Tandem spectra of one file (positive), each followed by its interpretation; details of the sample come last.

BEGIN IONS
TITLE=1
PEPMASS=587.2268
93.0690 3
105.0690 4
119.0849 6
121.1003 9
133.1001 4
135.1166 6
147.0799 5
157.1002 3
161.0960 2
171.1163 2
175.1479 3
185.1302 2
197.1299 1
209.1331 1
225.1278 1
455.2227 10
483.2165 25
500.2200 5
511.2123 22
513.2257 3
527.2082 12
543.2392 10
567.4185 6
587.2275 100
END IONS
Best ion formula, uncertain: C35H31N4O5+. This scan alone may not settle the call. (p = 0.69). RT = 17.0 min.
Possible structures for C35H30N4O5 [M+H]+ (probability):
- C=CC1=C(C)c2cc3[nH]c(c(C=CC(=O)O)c3C)c3c4nc(cc5[nH]c(cc1n2)c(C)c5C=C)C(C)=C4C(=O)C3C(=O)OC, p=0.27
- other, p=0.73
Annotated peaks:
- 93.0690: C7H9+
- 105.0690: C8H9+
- 119.0849: C9H11+
- 121.1003: C9H13+
- 133.1001: C10H13+
- 135.1166: C10H15+
- 147.0799: C10H11O+
- 157.1002: C12H13+
- 161.0960: C11H13O+
- 171.1163: C13H15+
- 175.1479: C13H19+
- 500.2200: C34H30NO3+ (loss of CHN3O2)
- 513.2257: C33H29N4O2+ (loss of C2H2O3)
- 543.2392: C34H31N4O3+ (loss of CO2)
- 587.2275: precursor

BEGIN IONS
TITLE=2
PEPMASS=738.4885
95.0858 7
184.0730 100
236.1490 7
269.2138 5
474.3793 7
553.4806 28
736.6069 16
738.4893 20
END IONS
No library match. Tentative formulas, best first: C37H73NO11P+ 0.33. Fragments with one fitting formula: 95.0858 C7H11+. RT = 17.2 min

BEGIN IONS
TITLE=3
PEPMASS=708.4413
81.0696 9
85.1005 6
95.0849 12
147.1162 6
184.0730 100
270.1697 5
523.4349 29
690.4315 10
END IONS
Tentatively the lipid PS 29:1;O (C35H66NO11P, [M+H]+). (p = 0.88). RT = 16.7 min.
Annotated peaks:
- 81.0696: C6H9+
- 85.1005: C6H13+
- 95.0849: C7H11+
- 147.1162: C11H15+
- 270.1697: C14H24NO4+
- 523.4349: C32H59O5+
- 690.4315: C35H65NO10P+ (loss of H2O)

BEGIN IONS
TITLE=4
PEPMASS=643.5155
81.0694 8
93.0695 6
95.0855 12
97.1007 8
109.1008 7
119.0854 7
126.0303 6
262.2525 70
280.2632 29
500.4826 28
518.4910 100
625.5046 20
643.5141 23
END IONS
C36H72N2O5P+; most likely C36H71N2O5P as [M+H]+. No structure assigned. (p = 0.73). RT = 19.1 min.
Possible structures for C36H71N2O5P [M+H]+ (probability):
- CCCCCCCCCC=CCCC=CC(O)C(COP(=O)(O)CCN)NC(=O)CCCCCCCCCCCCCCC, p=0.57
- other, p=0.43
Annotated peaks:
- 81.0694: C6H9+
- 93.0695: C7H9+
- 95.0855: C7H11+
- 97.1007: C7H13+
- 109.1008: C8H13+
- 119.0854: C9H11+
- 126.0303: C2H9NO3P+
- 262.2525: C18H32N+
- 280.2632: C18H34NO+
- 500.4826: C34H62NO+
- 518.4910: C34H64NO2+
- 625.5046: C36H70N2O4P+ (loss of H2O)
- 643.5141: precursor

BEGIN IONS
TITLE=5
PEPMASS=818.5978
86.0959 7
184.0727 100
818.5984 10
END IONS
Best ion formula, uncertain: C43H85N3O9P+. (p = 0.56). RT = 19.3 min.
Annotated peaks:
- 86.0959: C5H12N+
- 818.5984: precursor

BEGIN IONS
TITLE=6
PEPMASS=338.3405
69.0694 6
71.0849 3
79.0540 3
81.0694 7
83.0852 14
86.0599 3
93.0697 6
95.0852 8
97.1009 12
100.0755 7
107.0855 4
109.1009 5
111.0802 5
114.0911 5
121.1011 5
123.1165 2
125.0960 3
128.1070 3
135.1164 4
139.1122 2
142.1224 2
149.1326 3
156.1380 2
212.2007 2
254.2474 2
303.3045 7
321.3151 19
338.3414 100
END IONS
C22H44NO+; most likely C22H43NO as [M+H]+. No structure assigned. Likely class: Fatty Acyls. (p = 0.95). RT = 19.0 min.
Annotated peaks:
- 69.0694: C5H9+
- 71.0849: C5H11+
- 79.0540: C6H7+
- 81.0694: C6H9+
- 83.0852: C6H11+
- 86.0599: C4H8NO+
- 93.0697: C7H9+
- 95.0852: C7H11+
- 97.1009: C7H13+
- 100.0755: C5H10NO+
- 107.0855: C8H11+
- 109.1009: C8H13+
- 111.0802: C7H11O+
- 114.0911: C6H12NO+
- 121.1011: C9H13+
- 123.1165: C9H15+
- 125.0960: C8H13O+
- 128.1070: C7H14NO+
- 135.1164: C10H15+
- 139.1122: C9H15O+
- 142.1224: C8H16NO+
- 149.1326: C11H17+
- 156.1380: C9H18NO+
- 212.2007: C13H26NO+
- 254.2474: C16H32NO+ (loss of C6H12)
- 303.3045: C22H39+ (loss of H2O + NH3)
- 321.3151: C22H41O+ (loss of NH3)
- 338.3414: precursor

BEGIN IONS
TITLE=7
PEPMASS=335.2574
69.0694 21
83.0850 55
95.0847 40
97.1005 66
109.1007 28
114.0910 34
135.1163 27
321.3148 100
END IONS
The ion is C21H35O3+. This scan alone may not settle the call. (p = 0.98). RT = 19.1 min.
Possible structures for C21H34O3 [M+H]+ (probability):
- 3-[(Z)-hexadec-7-enyl]-4-methylfuran-2,5-dione, CCCCCCCCC=CCCCCCCC1=C(C)C(=O)OC1=O, p=0.06
- CCCC(C)CC(C)CC(C)C=C(C)c1oc(=O)c(C)c(O)c1C, p=0.05
- other, p=0.89
Annotated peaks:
- 69.0694: C5H9+
- 83.0850: C6H11+
- 95.0847: C7H11+
- 97.1005: C7H13+
- 109.1007: C8H13+
- 135.1163: C10H15+

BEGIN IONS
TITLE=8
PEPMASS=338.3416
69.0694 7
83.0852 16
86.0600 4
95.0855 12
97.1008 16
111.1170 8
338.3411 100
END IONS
C22H44NO+; most likely C22H43NO as [M+H]+. No structure assigned. (p = 0.94). RT = 20.4 min.
Annotated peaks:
- 69.0694: C5H9+
- 83.0852: C6H11+
- 86.0600: C4H8NO+
- 95.0855: C7H11+
- 97.1008: C7H13+
- 111.1170: C8H15+
- 338.3411: precursor

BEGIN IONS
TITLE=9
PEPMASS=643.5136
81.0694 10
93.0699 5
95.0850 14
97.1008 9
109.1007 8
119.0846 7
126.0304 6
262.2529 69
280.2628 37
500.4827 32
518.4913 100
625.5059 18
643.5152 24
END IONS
C36H72N2O5P+; most likely C36H71N2O5P as [M+H]+. No structure assigned. (p = 0.73). RT = 17.6 min.
Possible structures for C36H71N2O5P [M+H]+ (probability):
- CCCCCCCCCC=CCCC=CC(O)C(COP(=O)(O)CCN)NC(=O)CCCCCCCCCCCCCCC, p=0.57
- other, p=0.43
Annotated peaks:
- 81.0694: C6H9+
- 93.0699: C7H9+
- 95.0850: C7H11+
- 97.1008: C7H13+
- 109.1007: C8H13+
- 119.0846: C9H11+
- 126.0304: C2H9NO3P+
- 262.2529: C18H32N+
- 280.2628: C18H34NO+
- 500.4827: C34H62NO+
- 518.4913: C34H64NO2+
- 625.5059: C36H70N2O4P+ (loss of H2O)
- 643.5152: precursor

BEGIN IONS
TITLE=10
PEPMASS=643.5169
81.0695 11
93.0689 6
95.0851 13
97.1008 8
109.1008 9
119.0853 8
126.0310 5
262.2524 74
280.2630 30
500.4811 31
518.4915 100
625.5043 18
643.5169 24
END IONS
C36H72N2O5P+; most likely C36H71N2O5P as [M+H]+. No structure assigned. (p = 0.73). RT = 19.6 min.
Possible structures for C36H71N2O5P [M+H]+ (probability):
- CCCCCCCCCC=CCCC=CC(O)C(COP(=O)(O)CCN)NC(=O)CCCCCCCCCCCCCCC, p=0.57
- other, p=0.43
Annotated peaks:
- 81.0695: C6H9+
- 93.0689: C7H9+
- 95.0851: C7H11+
- 97.1008: C7H13+
- 109.1008: C8H13+
- 119.0853: C9H11+
- 126.0310: C2H9NO3P+
- 262.2524: C18H32N+
- 280.2630: C18H34NO+
- 500.4811: C34H62NO+
- 518.4915: C34H64NO2+
- 625.5043: C36H70N2O4P+ (loss of H2O)
- 643.5169: precursor

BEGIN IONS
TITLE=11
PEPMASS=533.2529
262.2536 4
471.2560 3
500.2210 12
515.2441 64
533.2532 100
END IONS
C33H33N4O3+; most likely C33H32N4O3 as [M+H]+. No structure assigned. Likely class: Tetrapyrroles and derivatives. This scan alone may not settle the call. (p = 0.75). RT = 16.7 min.
Annotated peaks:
- 500.2210: C32H28N4O2+•
- 515.2441: C33H31N4O2+ (loss of H2O)
- 533.2532: precursor

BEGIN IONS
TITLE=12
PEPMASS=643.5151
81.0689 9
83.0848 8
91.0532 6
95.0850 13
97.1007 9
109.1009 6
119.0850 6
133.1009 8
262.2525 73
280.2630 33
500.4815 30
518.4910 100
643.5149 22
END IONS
C36H72N2O5P+; most likely C36H71N2O5P as [M+H]+. No structure assigned. (p = 0.73). RT = 18.0 min.
Possible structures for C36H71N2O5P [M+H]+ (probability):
- CCCCCCCCCC=CCCC=CC(O)C(COP(=O)(O)CCN)NC(=O)CCCCCCCCCCCCCCC, p=0.57
- other, p=0.43
Annotated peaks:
- 81.0689: C6H9+
- 83.0848: C6H11+
- 91.0532: C7H7+
- 95.0850: C7H11+
- 97.1007: C7H13+
- 109.1009: C8H13+
- 119.0850: C9H11+
- 133.1009: C10H13+
- 262.2525: C18H32N+
- 280.2630: C18H34NO+
- 500.4815: C34H62NO+
- 518.4910: C34H64NO2+
- 643.5149: precursor

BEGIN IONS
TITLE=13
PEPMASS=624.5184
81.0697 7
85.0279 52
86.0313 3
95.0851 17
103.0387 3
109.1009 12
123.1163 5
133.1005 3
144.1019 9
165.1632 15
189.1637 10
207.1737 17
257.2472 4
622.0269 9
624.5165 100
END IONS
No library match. Tentative formulas, best first: C37H70NO6+ 0.89. Under C37H70NO6+: fragment formulas: 257.2472 C16H33O2+, 207.1737 C14H23O+, 189.1637 C14H21+, 165.1632 C12H21+, 133.1005 C10H13+, 123.1163 C9H15+, 109.1009 C8H13+, 103.0387 C4H7O3+, 95.0851 C7H11+, 85.0279 C4H5O2+, 81.0697 C6H9+. RT = 20.4 min

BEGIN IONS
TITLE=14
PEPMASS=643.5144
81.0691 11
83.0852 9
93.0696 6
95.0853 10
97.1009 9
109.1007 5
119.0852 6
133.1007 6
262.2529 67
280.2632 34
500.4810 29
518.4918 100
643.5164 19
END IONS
C36H72N2O5P+; most likely C36H71N2O5P as [M+H]+. No structure assigned. (p = 0.73). RT = 18.6 min.
Possible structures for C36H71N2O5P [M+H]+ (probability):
- CCCCCCCCCC=CCCC=CC(O)C(COP(=O)(O)CCN)NC(=O)CCCCCCCCCCCCCCC, p=0.57
- other, p=0.43
Annotated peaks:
- 81.0691: C6H9+
- 83.0852: C6H11+
- 93.0696: C7H9+
- 95.0853: C7H11+
- 97.1009: C7H13+
- 109.1007: C8H13+
- 119.0852: C9H11+
- 133.1007: C10H13+
- 262.2529: C18H32N+
- 280.2632: C18H34NO+
- 500.4810: C34H62NO+
- 518.4918: C34H64NO2+
- 643.5164: precursor

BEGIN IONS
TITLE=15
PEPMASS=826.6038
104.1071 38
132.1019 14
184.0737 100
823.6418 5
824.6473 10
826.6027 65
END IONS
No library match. No confident formula. Fragments with one fitting formula: 132.1019 C6H14NO2+, 104.1071 C5H14NO+. Commonly read as 104.1071 (choline), though other structures fit. RT = 20.3 min

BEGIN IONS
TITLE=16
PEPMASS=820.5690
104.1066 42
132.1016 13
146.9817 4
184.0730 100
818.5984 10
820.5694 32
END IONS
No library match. No confident formula. Fragments with one fitting formula: 132.1016 C6H14NO2+, 104.1066 C5H14NO+. Commonly read as 104.1066 (choline), though other structures fit. RT = 20.0 min

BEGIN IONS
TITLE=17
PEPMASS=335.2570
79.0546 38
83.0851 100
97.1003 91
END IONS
The ion is C21H35O3+. (p = 0.97). RT = 19.2 min.
Possible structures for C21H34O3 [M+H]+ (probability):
- 3-[(Z)-hexadec-7-enyl]-4-methylfuran-2,5-dione, CCCCCCCCC=CCCCCCCC1=C(C)C(=O)OC1=O, p=0.12
- CCOC(C)(C)CCCC(C)CCOc1ccc2c(c1)OCC2C, p=0.09
- CC1CCC(C)(COC(=O)C2C(=O)C3(C)CCC2C3(C)C)C1(C)C, p=0.05
- 3-hexadec-14-enyl-4-methylfuran-2,5-dione, CC=CCCCCCCCCCCCCCC1=C(C)C(=O)OC1=O, p=0.04
- other, p=0.70
Annotated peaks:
- 79.0546: C6H7+
- 83.0851: C6H11+
- 97.1003: C7H13+

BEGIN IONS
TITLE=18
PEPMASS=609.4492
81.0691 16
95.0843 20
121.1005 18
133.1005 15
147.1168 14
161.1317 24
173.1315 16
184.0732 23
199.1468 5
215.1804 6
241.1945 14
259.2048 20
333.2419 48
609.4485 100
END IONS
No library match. No confident formula. Fragments with one fitting formula: 173.1315 C13H17+, 161.1317 C12H17+, 147.1168 C11H15+, 133.1005 C10H13+, 121.1005 C9H13+, 81.0691 C6H9+. RT = 17.2 min

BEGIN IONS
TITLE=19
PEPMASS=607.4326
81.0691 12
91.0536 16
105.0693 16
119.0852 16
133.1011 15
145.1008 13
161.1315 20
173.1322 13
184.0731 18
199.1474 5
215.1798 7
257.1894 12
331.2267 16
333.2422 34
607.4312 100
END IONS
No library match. Tentative formulas, best first: C39H59O5+ 0.27. Fragments with one fitting formula: 173.1322 C13H17+, 161.1315 C12H17+, 145.1008 C11H13+, 133.1011 C10H13+, 119.0852 C9H11+, 105.0693 C8H9+, 91.0536 C7H7+, 81.0691 C6H9+. Commonly read as 91.0536 (benzyl or tropylium), though other structures fit. RT = 17.0 min

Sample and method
Organism: Orbicella faveolata
MS platform: impact II
Preparation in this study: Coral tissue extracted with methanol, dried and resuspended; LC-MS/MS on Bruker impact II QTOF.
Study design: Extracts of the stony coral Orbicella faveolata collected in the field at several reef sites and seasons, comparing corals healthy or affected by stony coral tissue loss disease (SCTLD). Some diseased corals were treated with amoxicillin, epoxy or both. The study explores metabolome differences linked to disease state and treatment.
Material: coral tissue extract
Time: Fall
Title: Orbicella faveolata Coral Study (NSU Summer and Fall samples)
